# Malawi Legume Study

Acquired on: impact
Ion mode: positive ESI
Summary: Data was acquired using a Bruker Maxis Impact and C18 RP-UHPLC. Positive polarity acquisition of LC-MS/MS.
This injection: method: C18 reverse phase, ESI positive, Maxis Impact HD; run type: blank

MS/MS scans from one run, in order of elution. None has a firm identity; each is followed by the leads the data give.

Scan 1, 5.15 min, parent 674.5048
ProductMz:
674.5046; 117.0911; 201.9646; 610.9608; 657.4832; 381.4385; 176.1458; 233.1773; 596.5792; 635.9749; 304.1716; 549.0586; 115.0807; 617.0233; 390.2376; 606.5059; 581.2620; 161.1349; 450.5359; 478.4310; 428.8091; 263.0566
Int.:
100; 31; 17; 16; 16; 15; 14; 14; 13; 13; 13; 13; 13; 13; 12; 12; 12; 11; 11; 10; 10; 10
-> Best ion formula, uncertain: C33H72NO12+. A better scan would help confirm this.

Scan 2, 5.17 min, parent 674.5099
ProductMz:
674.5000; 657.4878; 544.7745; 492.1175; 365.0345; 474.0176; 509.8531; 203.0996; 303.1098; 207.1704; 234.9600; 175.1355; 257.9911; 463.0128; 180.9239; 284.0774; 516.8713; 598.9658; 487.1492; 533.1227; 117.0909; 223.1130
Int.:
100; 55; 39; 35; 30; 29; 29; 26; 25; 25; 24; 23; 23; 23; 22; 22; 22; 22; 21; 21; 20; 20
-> Best ion formula, uncertain: C33H72NO12+. A better scan would help confirm this. Much of the strong signal is not assigned to this ion.

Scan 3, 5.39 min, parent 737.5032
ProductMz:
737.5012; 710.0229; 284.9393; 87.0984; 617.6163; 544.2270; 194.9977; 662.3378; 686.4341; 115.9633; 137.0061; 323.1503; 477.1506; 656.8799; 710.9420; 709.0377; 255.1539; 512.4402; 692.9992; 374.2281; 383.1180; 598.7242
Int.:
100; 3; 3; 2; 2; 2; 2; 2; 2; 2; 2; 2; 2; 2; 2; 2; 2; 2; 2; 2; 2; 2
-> Best ion formula, uncertain: C36H74NaO13+. Another ion of the same compound would help confirm this.

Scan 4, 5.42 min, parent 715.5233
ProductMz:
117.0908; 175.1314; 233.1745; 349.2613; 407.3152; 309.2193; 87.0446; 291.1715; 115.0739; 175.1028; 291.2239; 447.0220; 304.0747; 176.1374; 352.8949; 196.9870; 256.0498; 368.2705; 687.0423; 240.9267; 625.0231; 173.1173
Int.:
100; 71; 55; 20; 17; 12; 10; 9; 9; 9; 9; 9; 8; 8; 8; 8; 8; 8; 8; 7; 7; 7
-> [M+H]+ of C36H74O13, probably PPG (12), CC(O)COC(C)COC(C)COC(C)COC(C)COC(C)COC(C)COC(C)COC(C)COC(C)COC(C)COC(C)CO.
Assigned peaks: 87.0446 = C4H7O2+ | 117.0908 = C6H13O2+ | 173.1173 = C9H17O3+ | 233.1745 = C12H25O4+ | 309.2193 = C22H29O+ | 349.2613 = C18H37O6+
Structure candidates for C36H74O13 [M+H]+, most likely first: PPG (12), CC(O)COC(C)COC(C)COC(C)COC(C)COC(C)COC(C)COC(C)COC(C)COC(C)COC(C)COC(C)CO (83%) | something else (17%)

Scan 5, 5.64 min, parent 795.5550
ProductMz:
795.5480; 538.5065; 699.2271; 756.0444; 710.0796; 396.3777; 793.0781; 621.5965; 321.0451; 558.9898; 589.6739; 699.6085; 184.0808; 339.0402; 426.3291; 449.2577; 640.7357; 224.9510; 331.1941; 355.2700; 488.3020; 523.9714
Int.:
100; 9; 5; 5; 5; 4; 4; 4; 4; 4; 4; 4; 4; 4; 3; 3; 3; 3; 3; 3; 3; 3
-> Best ion formula, uncertain: C43H81NaO9P+. Another ion of the same compound would help confirm this.

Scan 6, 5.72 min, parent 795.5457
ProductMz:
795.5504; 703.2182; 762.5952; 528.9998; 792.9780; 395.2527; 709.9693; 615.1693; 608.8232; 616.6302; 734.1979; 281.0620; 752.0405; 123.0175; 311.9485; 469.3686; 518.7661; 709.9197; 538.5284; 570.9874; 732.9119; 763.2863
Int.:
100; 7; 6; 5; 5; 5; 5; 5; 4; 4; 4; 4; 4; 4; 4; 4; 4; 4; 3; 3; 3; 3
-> Best ion formula, uncertain: C39H80NaO14+. Another ion of the same compound would help confirm this.

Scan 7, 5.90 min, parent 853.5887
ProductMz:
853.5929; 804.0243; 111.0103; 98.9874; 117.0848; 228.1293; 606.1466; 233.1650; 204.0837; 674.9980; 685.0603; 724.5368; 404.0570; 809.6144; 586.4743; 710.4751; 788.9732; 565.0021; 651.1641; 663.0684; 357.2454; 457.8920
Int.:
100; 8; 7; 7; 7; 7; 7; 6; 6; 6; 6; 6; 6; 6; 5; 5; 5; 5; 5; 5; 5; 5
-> Best ion formula, uncertain: C42H86NaO15+. Another ion of the same compound would help confirm this.

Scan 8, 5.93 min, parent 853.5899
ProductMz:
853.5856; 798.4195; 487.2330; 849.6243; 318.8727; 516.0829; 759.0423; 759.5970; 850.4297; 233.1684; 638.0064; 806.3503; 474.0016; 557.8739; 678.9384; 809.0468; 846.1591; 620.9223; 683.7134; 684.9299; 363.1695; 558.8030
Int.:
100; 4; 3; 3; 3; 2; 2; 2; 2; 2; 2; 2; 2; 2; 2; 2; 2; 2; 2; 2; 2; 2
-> The ion is C42H86NaO15+. Another ion of the same compound would help confirm this.

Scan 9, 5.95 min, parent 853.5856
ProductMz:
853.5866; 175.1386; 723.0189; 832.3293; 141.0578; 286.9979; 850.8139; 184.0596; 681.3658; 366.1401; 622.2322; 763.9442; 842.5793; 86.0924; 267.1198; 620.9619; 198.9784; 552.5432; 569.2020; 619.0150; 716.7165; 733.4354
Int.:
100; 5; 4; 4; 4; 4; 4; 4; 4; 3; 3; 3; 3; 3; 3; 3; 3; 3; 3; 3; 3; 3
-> The ion is C42H86NaO15+. Another ion of the same compound would help confirm this.

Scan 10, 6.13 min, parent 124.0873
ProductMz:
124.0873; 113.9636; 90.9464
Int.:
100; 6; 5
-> Best ion formula, uncertain: C6H10N3+. A better scan would help confirm this.

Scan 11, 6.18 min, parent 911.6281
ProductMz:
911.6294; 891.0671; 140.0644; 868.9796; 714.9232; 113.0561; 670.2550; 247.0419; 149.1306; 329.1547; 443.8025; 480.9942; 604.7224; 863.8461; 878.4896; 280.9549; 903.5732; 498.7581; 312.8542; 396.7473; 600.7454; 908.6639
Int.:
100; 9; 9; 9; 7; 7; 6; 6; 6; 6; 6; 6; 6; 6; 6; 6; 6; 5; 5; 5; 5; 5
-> Best ion formula, uncertain: C45H92NaO16+. Another ion of the same compound would help confirm this.

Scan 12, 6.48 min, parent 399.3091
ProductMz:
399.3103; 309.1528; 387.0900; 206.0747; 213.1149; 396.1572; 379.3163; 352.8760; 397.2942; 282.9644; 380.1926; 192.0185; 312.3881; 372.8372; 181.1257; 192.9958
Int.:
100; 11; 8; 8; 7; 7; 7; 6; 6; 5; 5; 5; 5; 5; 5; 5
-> Best ion formula, uncertain: C21H44NaO5+. Another ion of the same compound would help confirm this.

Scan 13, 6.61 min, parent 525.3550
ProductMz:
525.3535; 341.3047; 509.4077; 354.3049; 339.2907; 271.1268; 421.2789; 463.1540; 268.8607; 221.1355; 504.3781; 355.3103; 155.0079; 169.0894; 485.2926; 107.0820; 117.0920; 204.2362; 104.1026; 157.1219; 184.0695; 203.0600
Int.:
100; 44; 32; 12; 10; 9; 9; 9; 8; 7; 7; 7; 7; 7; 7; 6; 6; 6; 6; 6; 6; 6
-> Best ion formula, uncertain: C31H50NaO5+. Another ion of the same compound would help confirm this.

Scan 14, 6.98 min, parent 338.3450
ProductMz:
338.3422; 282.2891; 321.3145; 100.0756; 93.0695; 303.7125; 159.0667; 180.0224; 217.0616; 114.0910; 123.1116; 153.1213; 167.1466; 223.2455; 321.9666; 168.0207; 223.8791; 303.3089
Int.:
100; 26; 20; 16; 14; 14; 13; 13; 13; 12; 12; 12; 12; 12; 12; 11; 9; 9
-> Best ion formula, uncertain: C22H44NO+. A better scan would help confirm this.

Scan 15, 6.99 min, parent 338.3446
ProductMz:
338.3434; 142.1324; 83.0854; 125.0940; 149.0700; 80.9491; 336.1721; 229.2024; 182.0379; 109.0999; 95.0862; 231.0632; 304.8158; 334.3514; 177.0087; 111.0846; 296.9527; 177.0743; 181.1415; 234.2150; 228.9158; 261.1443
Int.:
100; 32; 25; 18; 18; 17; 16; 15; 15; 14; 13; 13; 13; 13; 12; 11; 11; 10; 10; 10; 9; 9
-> Best ion formula, uncertain: C22H44NO+. A better scan would help confirm this.

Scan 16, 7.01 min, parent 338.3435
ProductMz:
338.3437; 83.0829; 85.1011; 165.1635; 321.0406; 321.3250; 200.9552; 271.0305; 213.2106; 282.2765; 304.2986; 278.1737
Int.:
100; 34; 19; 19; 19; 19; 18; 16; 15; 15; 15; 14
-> The ion is C22H44NO+. A better scan would help confirm this.

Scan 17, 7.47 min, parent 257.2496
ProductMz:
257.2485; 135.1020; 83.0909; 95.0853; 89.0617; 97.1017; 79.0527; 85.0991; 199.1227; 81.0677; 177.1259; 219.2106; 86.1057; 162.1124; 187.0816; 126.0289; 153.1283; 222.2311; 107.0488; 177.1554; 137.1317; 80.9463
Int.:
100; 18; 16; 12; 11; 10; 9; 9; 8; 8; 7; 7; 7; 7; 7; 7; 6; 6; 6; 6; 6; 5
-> The ion is C16H33O2+. A better scan would help confirm this.

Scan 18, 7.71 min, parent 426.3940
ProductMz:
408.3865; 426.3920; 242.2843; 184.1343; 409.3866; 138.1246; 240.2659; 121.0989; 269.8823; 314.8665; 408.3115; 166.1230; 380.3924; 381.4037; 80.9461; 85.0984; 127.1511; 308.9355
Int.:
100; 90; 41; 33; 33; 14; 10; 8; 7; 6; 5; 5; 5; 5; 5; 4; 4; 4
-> The ion is C26H52NO3+. A better scan would help confirm this.
Assigned peaks: 166.1230 = C10H16NO+ | 184.1343 = C10H18NO2+ | 242.2843 = C16H36N+ | 408.3865 = C26H50NO2+ | 426.3920 = precursor

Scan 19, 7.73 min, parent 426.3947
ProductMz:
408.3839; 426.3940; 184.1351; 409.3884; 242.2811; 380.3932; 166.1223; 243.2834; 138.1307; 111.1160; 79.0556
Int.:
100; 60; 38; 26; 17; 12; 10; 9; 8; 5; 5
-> The ion is C26H52NO3+. A better scan would help confirm this.
Assigned peaks: 111.1160 = C8H15+ | 166.1223 = C10H16NO+ | 408.3839 = C26H50NO2+ | 426.3940 = precursor

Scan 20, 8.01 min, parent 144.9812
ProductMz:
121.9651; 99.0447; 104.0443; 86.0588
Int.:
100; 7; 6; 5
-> Best ion formula, uncertain: C2H7ClO3P+. Much of the strong signal is not assigned to this ion.

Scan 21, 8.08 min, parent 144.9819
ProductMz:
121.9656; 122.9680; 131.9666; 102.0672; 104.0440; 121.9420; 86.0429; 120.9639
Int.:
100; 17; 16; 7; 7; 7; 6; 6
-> Reads as inorganic or metal-containing ion.

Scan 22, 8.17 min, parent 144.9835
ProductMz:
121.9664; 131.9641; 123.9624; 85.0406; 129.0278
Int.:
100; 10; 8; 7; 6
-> Best ion formula, uncertain: C5H2N2NaS+. The call may need more than this one scan. Much of the strong signal is not assigned to this ion.
